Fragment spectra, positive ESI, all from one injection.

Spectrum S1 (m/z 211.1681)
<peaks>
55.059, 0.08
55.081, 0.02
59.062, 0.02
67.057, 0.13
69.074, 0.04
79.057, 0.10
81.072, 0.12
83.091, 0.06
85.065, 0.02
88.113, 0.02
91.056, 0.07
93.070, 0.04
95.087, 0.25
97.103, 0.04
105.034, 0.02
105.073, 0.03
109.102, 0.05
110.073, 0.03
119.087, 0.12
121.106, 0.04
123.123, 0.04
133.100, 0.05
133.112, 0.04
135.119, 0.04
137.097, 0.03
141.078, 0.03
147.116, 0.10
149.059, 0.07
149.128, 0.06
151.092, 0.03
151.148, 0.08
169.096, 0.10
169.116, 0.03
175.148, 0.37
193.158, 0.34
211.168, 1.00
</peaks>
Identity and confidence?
Ion formula C13H23O2+; adduct and structure open. Another ion of the same compound would help confirm this. Retention time: 195 s.

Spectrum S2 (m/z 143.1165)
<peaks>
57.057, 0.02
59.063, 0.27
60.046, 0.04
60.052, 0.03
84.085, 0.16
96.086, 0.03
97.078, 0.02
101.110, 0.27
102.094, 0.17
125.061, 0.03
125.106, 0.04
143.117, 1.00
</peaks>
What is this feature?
Ion formula probably C7H15N2O+. This spectrum alone may not be enough to confirm it. Retention time: 157 s.

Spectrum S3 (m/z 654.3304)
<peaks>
525.176, 0.08 <C25H35O8P2+>
581.238, 0.31 <C29H43O8P2+ (loss of C4H11N)>
637.304, 1.00 <C33H51O8P2+ (loss of NH3)>
654.331, 0.26 <C33H54NO8P2+ precursor>
</peaks>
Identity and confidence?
[M+NH4]+ of C33H50O8P2; best candidate, uncertain: CC(C)(C)c1ccc(OP2(=O)OCC3(CO2)COP(=O)(Oc2ccc(C(C)(C)C)cc2C(C)(C)C)OC3)c(C(C)(C)C)c1. This scan alone may not settle the call. Confidence 0.58. Retention time: 162 s.
Possible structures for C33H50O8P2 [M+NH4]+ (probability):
CC(C)(C)c1ccc(OP2(=O)OCC3(CO2)COP(=O)(Oc2ccc(C(C)(C)C)cc2C(C)(C)C)OC3)c(C(C)(C)C)c1 (0.58)
none of these (0.42)

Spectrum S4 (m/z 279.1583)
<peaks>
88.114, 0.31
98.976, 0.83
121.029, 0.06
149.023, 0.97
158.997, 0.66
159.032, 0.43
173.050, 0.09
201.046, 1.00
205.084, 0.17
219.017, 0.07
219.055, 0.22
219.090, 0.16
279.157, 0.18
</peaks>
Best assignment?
Probably not a sample metabolite as such: calcium adduct ion, CaC10H27N2O4+. Confidence 0.73. Retention time: 222 s.

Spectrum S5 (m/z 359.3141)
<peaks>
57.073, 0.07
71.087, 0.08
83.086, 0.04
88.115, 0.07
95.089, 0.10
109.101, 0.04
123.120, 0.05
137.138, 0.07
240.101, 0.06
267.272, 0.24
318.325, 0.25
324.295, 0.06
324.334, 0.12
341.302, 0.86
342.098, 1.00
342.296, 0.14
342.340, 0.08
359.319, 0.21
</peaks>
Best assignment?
Ion formula C21H43O4+; adduct and structure open. This scan alone may not settle the call. Retention time: 211 s.

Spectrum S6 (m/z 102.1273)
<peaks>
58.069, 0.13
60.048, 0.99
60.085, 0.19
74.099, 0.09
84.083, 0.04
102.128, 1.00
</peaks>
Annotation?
Ion formula probably C6H16N+. Retention time: 192 s.

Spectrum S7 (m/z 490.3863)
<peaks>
55.058, 0.01
83.086, 0.03 <C6H11+>
100.112, 0.32 <C6H14N+>
149.017, 0.02
180.104, 0.01
180.976, 0.13
181.081, 0.04
207.095, 0.02
332.293, 0.31 <C22H38NO+>
361.163, 0.01
430.235, 0.02
430.255, 0.02
455.355, 0.03 <C30H47O3+ (loss of H2O + NH3)>
473.287, 0.03
473.388, 0.03
473.408, 0.06
473.460, 0.02
490.389, 1.00 <C30H52NO4+ precursor>
</peaks>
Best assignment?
Ion formula probably C30H52NO4+. This scan alone may not settle the call. Confidence 0.58. Retention time: 209 s.

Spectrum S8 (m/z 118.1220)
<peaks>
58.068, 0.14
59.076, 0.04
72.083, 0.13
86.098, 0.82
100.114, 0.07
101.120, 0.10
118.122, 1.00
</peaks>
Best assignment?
Ion formula probably C6H16NO+. This spectrum alone may not be enough to confirm it. Retention time: 210 s.

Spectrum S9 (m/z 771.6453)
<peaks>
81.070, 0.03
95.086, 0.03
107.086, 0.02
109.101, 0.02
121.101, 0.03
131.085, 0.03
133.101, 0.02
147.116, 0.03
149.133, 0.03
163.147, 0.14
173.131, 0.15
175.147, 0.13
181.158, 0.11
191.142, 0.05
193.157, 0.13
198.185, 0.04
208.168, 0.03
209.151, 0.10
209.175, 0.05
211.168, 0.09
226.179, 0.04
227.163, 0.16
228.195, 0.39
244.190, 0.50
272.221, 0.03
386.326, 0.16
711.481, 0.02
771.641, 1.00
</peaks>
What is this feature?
Small ions: 149.133 C11H17+, 131.085 C10H11+, 121.101 C9H13+, 95.086 C7H11+, 81.070 C6H9+. No confident formula. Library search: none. Retention time: 191 s.

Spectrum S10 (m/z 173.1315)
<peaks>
69.963, 0.02
71.943, 0.03
77.041, 0.03
79.056, 0.02
91.058, 0.10
93.072, 0.04
105.074, 0.03
113.950, 0.06
115.056, 0.06
116.063, 0.02
117.069, 0.11 <C9H9+ (loss of C4H8)>
119.084, 0.03
128.061, 0.05
129.071, 0.06
130.074, 0.02
131.085, 0.41 <C10H11+ (loss of C3H6)>
143.082, 0.03
145.102, 0.12 <C11H13+ (loss of C2H4)>
154.976, 0.07
158.106, 0.02
171.119, 0.03
173.132, 1.00 <C13H17+ precursor>
</peaks>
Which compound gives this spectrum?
Ion formula probably C13H17+. This scan alone may not settle the call. Confidence 0.85. Retention time: 194 s.

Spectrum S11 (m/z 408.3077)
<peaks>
81.020, 0.15
94.027, 0.07
136.073, 0.05
149.023, 0.10 <C8H5O3+>
150.089, 0.07
164.104, 0.08
178.121, 0.09
192.137, 0.07 <C12H18NO+>
206.151, 0.14
220.166, 0.11
221.175, 0.77 <C11H25O4+>
222.182, 0.05
248.163, 0.05 <C15H22NO2+>
249.171, 0.05
249.205, 0.20 <C13H29O4+>
250.178, 1.00 <C15H24NO2+>
266.172, 0.31
278.209, 0.16 <C17H28NO2+>
294.168, 0.06 <C16H24NO4+>
294.204, 0.05 <C17H28NO3+>
362.302, 0.29 <C23H40NO2+ (loss of CH2O2)>
391.283, 0.08 <C24H39O4+ (loss of NH3)>
408.308, 0.79 <C24H42NO4+ precursor>
</peaks>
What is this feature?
Ion formula probably C24H42NO4+. This scan alone may not settle the call. Confidence 0.52. Retention time: 188 s.

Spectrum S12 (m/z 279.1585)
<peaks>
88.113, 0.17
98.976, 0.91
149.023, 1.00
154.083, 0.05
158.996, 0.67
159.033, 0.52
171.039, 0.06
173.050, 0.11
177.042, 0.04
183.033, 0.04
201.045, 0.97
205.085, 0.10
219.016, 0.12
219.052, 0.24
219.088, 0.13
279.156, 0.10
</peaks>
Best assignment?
Probably not a sample metabolite as such: calcium adduct ion, CaC10H27N2O4+. Confidence 0.73. Retention time: 173 s.

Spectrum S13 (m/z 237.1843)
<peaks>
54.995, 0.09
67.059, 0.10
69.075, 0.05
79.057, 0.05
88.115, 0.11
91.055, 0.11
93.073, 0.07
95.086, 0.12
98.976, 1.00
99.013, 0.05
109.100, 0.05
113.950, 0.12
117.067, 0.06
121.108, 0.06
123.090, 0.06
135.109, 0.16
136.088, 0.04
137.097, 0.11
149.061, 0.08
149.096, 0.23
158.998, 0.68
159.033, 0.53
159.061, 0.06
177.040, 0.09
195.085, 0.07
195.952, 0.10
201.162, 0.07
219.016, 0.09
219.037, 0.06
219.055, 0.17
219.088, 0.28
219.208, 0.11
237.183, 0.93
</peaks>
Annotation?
Ion formula probably C15H25O2+. Some main peaks are unassigned, so the spectrum may be mixed. Retention time: 230 s.

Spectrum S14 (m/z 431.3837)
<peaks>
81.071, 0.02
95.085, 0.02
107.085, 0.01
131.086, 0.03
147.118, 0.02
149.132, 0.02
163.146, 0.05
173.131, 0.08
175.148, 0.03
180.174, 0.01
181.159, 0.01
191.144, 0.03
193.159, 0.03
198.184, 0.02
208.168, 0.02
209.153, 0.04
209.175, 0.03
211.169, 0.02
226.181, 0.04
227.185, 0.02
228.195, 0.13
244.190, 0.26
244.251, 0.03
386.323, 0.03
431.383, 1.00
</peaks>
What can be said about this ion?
Small ions: 149.132 C11H17+, 131.086 C10H11+, 95.085 C7H11+. Formula candidates: C24H51N2O4+ 0.49. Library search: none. Retention time: 179 s.

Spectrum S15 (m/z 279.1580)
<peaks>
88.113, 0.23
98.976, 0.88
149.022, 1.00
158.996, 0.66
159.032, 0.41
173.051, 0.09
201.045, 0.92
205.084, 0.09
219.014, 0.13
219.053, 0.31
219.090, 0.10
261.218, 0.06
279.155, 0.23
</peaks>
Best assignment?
Probably not a sample metabolite as such: calcium adduct ion, CaC10H27N2O4+. Confidence 0.73. Retention time: 202 s.

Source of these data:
Source: Homo sapiens
Material: cultured cells
Genotype: ACADM knockdown (shACADM6)
Strain: GSC 8-11
Data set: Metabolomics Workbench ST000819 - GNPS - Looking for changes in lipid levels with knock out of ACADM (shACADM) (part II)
